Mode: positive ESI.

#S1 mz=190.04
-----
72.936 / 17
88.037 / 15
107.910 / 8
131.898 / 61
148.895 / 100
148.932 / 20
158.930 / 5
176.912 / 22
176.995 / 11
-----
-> Reads as inorganic or metal-containing ion. Observed at 6.3 min.

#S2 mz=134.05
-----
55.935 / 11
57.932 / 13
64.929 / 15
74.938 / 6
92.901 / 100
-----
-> Reads as inorganic or metal-containing ion. Observed at 6.3 min.

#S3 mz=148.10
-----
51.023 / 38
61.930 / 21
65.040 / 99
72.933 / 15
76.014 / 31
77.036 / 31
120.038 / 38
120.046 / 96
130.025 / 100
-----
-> Reads as inorganic or metal-containing ion. This scan alone may not settle the call. The spectrum may be mixed. Observed at 6.3 min.

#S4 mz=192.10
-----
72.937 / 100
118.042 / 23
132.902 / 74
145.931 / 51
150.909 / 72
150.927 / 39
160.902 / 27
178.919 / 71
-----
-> Reads as inorganic or metal-containing ion. The spectrum may be mixed. Observed at 6.4 min.

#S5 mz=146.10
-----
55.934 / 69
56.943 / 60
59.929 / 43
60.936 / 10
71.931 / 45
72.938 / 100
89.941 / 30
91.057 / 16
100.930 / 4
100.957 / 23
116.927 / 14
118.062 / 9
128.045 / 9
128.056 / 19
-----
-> Reads as inorganic or metal-containing ion. This scan alone may not settle the call. Observed at 6.4 min.

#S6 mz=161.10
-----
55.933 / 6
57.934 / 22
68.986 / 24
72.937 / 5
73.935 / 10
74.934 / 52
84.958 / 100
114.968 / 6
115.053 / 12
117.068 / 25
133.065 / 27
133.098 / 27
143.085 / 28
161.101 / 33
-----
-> Reads as inorganic or metal-containing ion. This scan alone may not settle the call. Observed at 6.4 min.

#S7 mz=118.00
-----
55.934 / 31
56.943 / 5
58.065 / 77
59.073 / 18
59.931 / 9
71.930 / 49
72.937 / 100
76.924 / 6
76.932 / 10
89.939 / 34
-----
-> Reads as inorganic or metal-containing ion. Observed at 6.4 min.

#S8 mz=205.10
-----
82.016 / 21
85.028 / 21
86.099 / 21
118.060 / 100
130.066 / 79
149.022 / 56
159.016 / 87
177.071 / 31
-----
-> No formula scored well. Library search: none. The spectrum may be mixed. Observed at 6.4 min.

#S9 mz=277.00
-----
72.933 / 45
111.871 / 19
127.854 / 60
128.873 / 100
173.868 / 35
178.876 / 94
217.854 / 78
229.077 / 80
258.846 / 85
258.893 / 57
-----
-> Reads as inorganic or metal-containing ion. This scan alone may not settle the call. Observed at 6.4 min.

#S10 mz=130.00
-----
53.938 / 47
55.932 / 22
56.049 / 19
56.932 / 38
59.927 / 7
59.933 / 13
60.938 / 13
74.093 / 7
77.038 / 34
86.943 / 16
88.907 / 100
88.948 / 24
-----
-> Reads as inorganic or metal-containing ion. This scan alone may not settle the call. Observed at 6.4 min.

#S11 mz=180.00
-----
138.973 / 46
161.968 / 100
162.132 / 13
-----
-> Reads as inorganic or metal-containing ion. This scan alone may not settle the call. Observed at 6.4 min.

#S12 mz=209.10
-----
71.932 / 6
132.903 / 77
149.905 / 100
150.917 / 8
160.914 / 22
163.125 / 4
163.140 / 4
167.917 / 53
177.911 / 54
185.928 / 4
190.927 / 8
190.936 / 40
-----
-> Reads as inorganic or metal-containing ion. Observed at 6.4 min.

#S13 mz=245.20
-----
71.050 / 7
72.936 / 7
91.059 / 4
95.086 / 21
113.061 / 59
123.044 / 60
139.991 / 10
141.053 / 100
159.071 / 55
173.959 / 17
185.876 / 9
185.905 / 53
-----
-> Reads as inorganic or metal-containing ion. This scan alone may not settle the call. Observed at 6.4 min.

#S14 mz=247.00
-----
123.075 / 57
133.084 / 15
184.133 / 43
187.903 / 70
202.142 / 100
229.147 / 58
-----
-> Reads as inorganic or metal-containing ion. This scan alone may not settle the call. Observed at 6.4 min.

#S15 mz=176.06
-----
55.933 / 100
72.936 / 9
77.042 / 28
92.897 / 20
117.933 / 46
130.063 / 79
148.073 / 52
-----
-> Reads as inorganic or metal-containing ion. This scan alone may not settle the call. Observed at 6.4 min.

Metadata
Source: Mus musculus
Instrument: ABI Sciex 5600 TripleTOF
Preparation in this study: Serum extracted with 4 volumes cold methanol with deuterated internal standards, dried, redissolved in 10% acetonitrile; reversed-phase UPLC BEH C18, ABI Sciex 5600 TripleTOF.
Treatment: PCB126
Material: serum
Genotype: wild type
This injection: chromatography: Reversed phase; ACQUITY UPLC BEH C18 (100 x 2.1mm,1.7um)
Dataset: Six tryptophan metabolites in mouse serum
